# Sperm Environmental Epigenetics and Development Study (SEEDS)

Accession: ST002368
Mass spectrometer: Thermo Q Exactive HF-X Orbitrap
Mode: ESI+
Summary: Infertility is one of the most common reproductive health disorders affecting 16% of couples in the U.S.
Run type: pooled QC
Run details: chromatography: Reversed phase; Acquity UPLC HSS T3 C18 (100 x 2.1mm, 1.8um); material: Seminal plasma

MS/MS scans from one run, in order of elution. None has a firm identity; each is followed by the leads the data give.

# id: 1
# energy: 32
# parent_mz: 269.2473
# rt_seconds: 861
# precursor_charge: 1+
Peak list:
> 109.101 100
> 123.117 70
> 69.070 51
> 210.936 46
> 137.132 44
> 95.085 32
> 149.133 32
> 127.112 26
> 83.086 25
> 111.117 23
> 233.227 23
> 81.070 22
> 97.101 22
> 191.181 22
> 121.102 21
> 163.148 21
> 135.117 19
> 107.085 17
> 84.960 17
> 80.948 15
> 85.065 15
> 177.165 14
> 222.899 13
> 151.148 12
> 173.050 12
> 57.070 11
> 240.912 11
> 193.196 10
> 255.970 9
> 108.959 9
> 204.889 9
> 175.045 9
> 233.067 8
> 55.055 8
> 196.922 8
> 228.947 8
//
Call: Ion C17H33O2+, likely [M+H]+ of C17H32O2; structure open. Estimated probability 0.83.
Peaks: 55.055 C4H7+ | 57.070 C4H9+ | 69.070 C5H9+ | 81.070 C6H9+ | 83.086 C6H11+ | 85.065 C5H9O+ | 95.085 C7H11+ | 97.101 C7H13+ | 107.085 C8H11+ | 109.101 C8H13+ | 111.117 C8H15+ | 121.102 C9H13+ | 123.117 C9H15+ | 127.112 C8H15O+ | 135.117 C10H15+ | 137.132 C10H17+ | 151.148 C11H19+ | 191.181 C14H23+ (C3H10O2 lost) | 193.196 C14H25+ (C3H8O2 lost) | 233.227 C17H29+ (2 H2O lost)
Ranked candidates for C17H32O2 [M+H]+: CC(O)CC1C(C)(O)CCC2C(C)(C)CCCC21C: 0.16 | other: 0.84

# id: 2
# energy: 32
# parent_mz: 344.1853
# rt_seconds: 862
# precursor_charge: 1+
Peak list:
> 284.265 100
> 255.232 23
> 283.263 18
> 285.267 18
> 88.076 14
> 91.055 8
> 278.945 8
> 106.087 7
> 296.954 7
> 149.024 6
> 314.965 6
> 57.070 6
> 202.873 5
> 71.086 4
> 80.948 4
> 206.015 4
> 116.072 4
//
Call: Tentative composition C20H26NO4+.

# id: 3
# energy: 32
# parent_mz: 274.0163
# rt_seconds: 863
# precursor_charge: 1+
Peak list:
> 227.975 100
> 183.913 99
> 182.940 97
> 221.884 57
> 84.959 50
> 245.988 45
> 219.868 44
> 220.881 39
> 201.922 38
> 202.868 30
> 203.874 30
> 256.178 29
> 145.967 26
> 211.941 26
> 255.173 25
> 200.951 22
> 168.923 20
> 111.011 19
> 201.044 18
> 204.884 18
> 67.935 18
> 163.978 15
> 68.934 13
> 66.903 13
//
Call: Reads as inorganic or metal-containing ion. Estimated probability 0.80.

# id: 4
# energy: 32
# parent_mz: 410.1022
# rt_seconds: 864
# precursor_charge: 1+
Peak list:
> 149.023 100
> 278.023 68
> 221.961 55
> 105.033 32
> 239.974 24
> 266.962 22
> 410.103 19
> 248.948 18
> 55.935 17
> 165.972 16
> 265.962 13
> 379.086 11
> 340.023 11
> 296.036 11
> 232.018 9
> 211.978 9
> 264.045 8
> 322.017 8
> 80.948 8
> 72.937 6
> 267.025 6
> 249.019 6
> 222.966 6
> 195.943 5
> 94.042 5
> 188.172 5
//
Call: Tentative formulas, best first: C17H20N3O7S+ (66% of fragment height). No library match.

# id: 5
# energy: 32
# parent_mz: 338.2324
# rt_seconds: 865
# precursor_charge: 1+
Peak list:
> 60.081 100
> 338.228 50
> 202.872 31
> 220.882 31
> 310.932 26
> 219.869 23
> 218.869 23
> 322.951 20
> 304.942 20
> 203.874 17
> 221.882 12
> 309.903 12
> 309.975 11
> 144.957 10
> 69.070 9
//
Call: By mass alone: 69.070 C5H9+, 60.081 C3H10N+. No formula scored well. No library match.

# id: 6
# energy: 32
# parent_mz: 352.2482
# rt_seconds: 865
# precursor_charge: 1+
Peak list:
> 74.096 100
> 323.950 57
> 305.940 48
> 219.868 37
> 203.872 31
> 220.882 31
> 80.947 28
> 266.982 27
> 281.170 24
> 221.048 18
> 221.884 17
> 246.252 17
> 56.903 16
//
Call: Tentative composition C20H34NO4+. Much of the strong signal is not assigned to this ion.

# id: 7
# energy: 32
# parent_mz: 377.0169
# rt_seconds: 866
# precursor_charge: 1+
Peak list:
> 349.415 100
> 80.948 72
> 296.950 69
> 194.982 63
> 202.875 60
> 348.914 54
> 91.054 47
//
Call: Reads as inorganic or metal-containing ion. Estimated probability 0.65.

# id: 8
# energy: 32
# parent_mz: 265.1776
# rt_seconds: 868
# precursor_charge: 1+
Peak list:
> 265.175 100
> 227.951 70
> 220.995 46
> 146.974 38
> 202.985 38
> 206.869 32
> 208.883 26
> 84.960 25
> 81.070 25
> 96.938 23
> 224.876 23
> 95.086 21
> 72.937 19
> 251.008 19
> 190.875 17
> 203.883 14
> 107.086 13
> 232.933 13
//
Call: By mass alone: 95.086 C7H11+, 81.070 C6H9+. No formula scored well. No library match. The spectrum may be mixed.

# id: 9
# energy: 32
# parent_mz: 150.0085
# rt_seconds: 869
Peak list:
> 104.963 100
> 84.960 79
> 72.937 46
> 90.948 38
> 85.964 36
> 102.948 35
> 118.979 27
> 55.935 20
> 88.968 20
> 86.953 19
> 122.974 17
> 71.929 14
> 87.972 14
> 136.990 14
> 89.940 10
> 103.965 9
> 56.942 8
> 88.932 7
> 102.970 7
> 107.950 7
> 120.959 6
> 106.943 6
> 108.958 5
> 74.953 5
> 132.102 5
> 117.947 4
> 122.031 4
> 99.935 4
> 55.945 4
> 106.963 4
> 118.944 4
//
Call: Reads as inorganic or metal-containing ion. Estimated probability 0.80. The spectrum may be mixed.

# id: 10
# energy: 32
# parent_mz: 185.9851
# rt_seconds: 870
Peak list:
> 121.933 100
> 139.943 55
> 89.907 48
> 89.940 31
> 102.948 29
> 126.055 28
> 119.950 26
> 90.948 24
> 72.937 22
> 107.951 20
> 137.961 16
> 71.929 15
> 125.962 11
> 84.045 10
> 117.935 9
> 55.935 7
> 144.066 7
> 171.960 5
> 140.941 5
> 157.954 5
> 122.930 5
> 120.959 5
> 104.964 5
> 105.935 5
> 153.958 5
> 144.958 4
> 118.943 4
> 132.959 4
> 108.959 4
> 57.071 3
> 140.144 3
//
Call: Reads as inorganic or metal-containing ion. Estimated probability 0.80. The spectrum may be mixed.

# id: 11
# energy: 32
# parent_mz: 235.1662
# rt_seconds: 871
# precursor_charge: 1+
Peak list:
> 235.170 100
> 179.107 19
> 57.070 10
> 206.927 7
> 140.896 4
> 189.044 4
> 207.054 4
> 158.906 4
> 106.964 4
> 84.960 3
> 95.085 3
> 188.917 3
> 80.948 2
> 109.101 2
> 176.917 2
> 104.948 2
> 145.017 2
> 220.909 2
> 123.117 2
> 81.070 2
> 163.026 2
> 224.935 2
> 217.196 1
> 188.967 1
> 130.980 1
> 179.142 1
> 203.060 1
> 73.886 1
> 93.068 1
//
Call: By mass alone: 123.117 C9H15+, 109.101 C8H13+, 95.085 C7H11+, 81.070 C6H9+, 57.070 C4H9+. No formula scored well. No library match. The spectrum may be mixed.

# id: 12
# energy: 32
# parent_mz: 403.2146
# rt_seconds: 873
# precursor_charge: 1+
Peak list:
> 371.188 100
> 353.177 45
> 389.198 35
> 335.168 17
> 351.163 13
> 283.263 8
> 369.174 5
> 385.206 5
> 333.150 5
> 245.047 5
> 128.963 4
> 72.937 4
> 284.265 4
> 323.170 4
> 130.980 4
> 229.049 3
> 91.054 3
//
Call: Losses from the precursor: CH4O to 371.188. Tentative formulas, best first: C21H28FN4O3+ (67% of fragment height); C20H35O6S+ (65% of fragment height); C22H32N2O3P+ (64% of fragment height). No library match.

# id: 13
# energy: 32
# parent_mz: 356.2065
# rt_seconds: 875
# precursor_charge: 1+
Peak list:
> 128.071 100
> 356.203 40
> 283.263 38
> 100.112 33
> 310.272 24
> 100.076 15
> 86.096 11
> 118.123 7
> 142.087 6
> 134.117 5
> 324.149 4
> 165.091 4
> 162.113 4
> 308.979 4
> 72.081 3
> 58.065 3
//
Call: By mass alone: 134.117 C6H16NO2+, 128.071 C6H10NO2+, 118.123 C6H16NO+, 100.112 C6H14N+, 100.076 C5H10NO+, 86.096 C5H12N+. No formula scored well. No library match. The spectrum may be mixed.

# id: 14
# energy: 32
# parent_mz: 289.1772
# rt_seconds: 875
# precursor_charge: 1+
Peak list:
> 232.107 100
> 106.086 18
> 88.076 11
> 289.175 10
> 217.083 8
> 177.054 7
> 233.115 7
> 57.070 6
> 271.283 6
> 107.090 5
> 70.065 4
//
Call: By mass alone: 106.086 C4H12NO2+, 88.076 C4H10NO+, 57.070 C4H9+. No formula scored well. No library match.

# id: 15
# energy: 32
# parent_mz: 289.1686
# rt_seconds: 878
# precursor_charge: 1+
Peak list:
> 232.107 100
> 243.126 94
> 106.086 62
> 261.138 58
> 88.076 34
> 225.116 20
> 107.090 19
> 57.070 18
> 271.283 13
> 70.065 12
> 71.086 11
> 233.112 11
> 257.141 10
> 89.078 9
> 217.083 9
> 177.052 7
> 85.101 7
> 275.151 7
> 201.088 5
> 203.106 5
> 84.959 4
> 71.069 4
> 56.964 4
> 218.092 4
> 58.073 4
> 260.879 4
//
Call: Losses from the precursor: C2H4 to 261.138, C2H6O to 243.126. By mass alone: 106.086 C4H12NO2+, 88.076 C4H10NO+, 85.101 C6H13+, 71.086 C5H11+, 70.065 C4H8N+, 57.070 C4H9+. No formula scored well. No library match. The spectrum may be mixed.

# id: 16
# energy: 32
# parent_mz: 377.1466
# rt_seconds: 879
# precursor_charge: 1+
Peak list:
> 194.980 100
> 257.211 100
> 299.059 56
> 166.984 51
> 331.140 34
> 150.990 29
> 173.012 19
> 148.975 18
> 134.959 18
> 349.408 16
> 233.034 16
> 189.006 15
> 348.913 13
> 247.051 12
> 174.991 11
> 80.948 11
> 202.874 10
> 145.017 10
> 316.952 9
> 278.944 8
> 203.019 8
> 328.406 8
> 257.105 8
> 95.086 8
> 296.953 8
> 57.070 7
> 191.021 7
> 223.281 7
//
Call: By mass alone: 95.086 C7H11+, 57.070 C4H9+. No formula scored well. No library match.
